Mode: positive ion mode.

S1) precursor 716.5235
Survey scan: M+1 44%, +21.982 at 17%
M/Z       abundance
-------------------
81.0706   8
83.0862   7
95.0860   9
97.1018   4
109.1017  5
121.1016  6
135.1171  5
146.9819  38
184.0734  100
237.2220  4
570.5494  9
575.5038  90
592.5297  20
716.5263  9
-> Ion formula C39H75NO8P+; adduct and structure open. Retention 8.8 min. CE 25.

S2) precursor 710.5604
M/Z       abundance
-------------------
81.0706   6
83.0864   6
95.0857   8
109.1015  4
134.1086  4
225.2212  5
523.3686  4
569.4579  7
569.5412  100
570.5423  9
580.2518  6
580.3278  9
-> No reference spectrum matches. No formula scored well. Small ions: 95.0857 C7H11+, 83.0864 C6H11+, 81.0706 C6H9+. Retention 9.2 min. CE 25.

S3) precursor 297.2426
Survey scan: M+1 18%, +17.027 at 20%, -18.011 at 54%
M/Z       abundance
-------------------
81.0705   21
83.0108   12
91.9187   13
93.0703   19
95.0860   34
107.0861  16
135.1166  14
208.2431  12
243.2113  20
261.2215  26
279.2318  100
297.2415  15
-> Ion formula C18H33O3+; adduct and structure open. Retention 9.4 min. CE 25.

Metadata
Organism: Homo sapiens
Mass spectrometer: Thermo Q Exactive Orbitrap
Sample: blank or medium control
Medium: DMEM with 10% fetal bovine serum
Genotype: control shRNA (shNC)
Method: positive ion mode
Material: renal cancer cells
Extract: methanol-chloroform lipid extraction
Strain: RCC4
Title: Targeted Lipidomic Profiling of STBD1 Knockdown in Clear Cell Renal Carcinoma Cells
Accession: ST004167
